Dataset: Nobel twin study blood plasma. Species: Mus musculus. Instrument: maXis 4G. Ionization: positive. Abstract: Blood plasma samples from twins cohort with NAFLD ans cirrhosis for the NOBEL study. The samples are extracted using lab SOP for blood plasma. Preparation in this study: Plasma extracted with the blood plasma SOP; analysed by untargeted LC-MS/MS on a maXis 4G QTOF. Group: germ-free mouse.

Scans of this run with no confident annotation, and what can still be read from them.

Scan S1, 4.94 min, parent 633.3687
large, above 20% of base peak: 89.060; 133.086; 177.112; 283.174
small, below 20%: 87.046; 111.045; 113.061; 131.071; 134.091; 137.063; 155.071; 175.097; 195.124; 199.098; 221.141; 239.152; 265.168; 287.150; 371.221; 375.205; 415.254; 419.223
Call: Fragments with one fitting formula: 155.071 C8H11O3+, 131.071 C6H11O3+, 113.061 C6H9O2+, 89.060 C4H9O2+. Possible markers: 89.060 (polyethylene glycol unit).

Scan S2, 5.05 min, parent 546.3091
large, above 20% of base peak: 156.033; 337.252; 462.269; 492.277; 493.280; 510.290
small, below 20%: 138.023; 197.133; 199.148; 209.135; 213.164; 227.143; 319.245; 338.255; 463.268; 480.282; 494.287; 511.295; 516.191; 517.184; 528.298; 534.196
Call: Mass differences fit 2 H2O to 510.290. [M+H]+ of C27H47NO8S; a weak lead is CC(CCC(=O)NC(CO)CS(=O)(=O)O)C1CCC2C3C(O)CC4CC(O)CCC4(C)C3CC(O)C12C or something close to it. Class: Steroids and steroid derivatives. (p = 0.50).
Candidates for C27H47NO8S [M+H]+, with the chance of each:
- CC(CCC(=O)NC(CO)CS(=O)(=O)O)C1CCC2C3C(O)CC4CC(O)CCC4(C)C3CC(O)C12C, p=48%
- not listed, p=52%

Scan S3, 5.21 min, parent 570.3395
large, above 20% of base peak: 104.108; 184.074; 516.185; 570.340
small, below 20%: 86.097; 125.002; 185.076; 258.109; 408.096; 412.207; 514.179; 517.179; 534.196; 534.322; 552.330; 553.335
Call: Mass differences fit H2O to 552.330. Tentative composition C26H53NO10P+. Another ion of the same compound would help confirm this. (p = 0.75)

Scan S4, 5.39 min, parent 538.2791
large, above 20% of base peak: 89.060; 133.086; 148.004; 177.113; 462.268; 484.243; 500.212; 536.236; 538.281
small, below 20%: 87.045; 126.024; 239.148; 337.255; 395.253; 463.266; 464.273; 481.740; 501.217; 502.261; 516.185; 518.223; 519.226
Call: Mass differences fit 2 H2O to 502.261. [M+Na]+ of C26H45NO7S; a weak lead is Taurocholic acid, CC(CCC(=O)NCCS(=O)(=O)O)C1CCC2C3C(O)CC4CC(O)CCC4(C)C3CC(O)C12C or something close to it. Class: Steroids and steroid derivatives. (p = 0.57)

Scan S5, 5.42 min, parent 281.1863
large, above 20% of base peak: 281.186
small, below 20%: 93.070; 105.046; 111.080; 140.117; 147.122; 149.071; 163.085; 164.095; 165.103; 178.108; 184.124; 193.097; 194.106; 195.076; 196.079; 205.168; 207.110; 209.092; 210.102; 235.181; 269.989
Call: Mass differences fit CH2O2 to 235.181. Fragments with one fitting formula: 93.070 C7H9+.

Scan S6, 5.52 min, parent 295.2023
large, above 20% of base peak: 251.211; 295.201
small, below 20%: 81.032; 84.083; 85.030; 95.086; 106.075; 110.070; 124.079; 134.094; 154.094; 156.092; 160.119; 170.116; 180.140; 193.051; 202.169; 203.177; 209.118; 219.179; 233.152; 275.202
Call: Fragments with one fitting formula: 95.086 C7H11+.

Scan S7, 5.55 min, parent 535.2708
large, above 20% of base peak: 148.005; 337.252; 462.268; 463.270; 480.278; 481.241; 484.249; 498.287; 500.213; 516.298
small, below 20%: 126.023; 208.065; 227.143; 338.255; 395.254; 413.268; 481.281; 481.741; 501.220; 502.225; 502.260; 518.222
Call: Mass differences fit 3 H2O to 481.241.

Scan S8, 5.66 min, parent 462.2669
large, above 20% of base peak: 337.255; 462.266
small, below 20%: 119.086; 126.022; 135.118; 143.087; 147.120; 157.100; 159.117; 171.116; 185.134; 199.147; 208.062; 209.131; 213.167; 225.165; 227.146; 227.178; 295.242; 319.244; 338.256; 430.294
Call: Fragments with one fitting formula: 143.087 C11H11+, 135.118 C10H15+, 119.086 C9H11+.

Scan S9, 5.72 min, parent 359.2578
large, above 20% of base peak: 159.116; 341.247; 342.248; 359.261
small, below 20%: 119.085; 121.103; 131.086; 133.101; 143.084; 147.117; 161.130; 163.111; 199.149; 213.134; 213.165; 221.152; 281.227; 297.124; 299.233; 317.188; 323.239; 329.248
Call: Mass differences fit 2 H2O to 323.239. Ion formula C23H35O3+; adduct and structure open.

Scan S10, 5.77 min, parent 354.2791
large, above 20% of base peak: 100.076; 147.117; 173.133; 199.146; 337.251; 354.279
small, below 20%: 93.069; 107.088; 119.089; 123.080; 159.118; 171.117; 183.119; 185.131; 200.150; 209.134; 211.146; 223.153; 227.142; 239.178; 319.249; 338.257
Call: Tentative composition C24H36NO+.

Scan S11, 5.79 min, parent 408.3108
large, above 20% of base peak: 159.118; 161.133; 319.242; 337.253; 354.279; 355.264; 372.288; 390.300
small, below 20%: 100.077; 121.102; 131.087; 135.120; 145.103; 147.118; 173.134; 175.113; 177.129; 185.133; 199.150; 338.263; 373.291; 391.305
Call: Ion formula C24H42NO4+; adduct and structure open. Class: Steroids and steroid derivatives. (p = 1.00)

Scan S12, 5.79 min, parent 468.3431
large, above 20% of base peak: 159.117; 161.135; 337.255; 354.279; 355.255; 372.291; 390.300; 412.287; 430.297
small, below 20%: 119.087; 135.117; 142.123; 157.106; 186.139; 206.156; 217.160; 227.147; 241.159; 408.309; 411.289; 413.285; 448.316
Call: Mass differences fit C6H6 to 390.300. Fragments with one fitting formula: 159.117 C12H15+, 135.117 C10H15+, 119.087 C9H11+.

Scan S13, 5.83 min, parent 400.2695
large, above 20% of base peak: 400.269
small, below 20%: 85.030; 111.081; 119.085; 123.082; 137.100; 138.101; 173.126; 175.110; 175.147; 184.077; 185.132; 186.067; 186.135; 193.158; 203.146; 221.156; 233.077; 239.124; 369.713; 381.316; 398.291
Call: Tentative composition C21H38NO6+.

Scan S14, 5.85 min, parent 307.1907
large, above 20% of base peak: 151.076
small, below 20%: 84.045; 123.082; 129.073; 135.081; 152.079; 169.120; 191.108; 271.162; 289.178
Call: Tentatively 5'-Carboxy-gamma-chromanol, Cc1c(O)cc2c(c1C)OC(C)(CCCC(C)C(=O)O)CC2 (C18H26O4, [M+H]+). (p = 0.68).
Candidates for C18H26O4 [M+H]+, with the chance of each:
- 5'-Carboxy-gamma-chromanol, Cc1c(O)cc2c(c1C)OC(C)(CCCC(C)C(=O)O)CC2, p=68%
- not listed, p=32%

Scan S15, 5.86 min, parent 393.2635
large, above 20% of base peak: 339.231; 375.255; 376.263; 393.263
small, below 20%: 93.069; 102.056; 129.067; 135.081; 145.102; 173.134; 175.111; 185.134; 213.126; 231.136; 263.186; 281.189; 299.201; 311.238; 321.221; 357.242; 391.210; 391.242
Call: Mass differences fit H2O to 375.255. Likely formula C23H36O5 ([M+H]+, ion C23H37O5+). (p = 0.74)

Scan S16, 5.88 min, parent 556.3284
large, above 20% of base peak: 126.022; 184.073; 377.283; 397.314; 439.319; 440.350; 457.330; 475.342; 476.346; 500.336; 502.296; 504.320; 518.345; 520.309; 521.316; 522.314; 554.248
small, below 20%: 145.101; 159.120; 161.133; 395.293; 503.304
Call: Mass differences fit 2 H2O to 520.309. Fragments with one fitting formula: 161.133 C12H17+.

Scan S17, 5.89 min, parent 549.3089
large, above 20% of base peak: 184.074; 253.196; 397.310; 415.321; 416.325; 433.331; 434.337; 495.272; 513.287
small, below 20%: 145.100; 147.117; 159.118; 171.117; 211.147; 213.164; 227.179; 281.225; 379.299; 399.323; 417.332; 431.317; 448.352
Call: Fragments with one fitting formula: 171.117 C13H15+, 159.118 C12H15+.

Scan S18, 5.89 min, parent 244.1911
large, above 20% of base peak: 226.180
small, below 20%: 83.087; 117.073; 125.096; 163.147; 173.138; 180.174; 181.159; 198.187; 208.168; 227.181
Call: Likely formula C13H25NO3 ([M+H]+, ion C13H26NO3+). This scan alone may not settle the call. (p = 0.93)

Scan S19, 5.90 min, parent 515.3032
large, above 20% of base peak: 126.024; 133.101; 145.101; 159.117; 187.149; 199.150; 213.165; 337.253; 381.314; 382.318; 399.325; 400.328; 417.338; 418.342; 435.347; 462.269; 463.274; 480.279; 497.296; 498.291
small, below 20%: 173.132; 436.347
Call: Mass differences fit H2O to 497.296, SO3 to 435.347. Ion formula C27H47O7S+; adduct and structure open.

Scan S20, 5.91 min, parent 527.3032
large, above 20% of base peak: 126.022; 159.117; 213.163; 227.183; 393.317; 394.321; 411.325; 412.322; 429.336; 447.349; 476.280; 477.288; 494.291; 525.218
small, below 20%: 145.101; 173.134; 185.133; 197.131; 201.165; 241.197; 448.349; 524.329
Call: Mass differences fit SO3 to 447.349. Tentative composition C28H47O7S+.

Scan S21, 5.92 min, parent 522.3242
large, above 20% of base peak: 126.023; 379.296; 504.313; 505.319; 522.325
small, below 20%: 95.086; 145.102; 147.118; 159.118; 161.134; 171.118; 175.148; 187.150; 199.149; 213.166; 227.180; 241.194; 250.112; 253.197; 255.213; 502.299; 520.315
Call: Tentative composition C29H48NO5S+. This scan alone may not settle the call.

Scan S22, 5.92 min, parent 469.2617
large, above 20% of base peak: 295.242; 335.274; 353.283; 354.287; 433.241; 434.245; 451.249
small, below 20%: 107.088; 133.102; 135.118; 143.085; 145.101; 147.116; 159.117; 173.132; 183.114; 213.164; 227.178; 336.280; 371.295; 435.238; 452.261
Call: Fragments with one fitting formula: 159.117 C12H15+, 143.085 C11H11+, 135.118 C10H15+, 133.102 C10H13+.
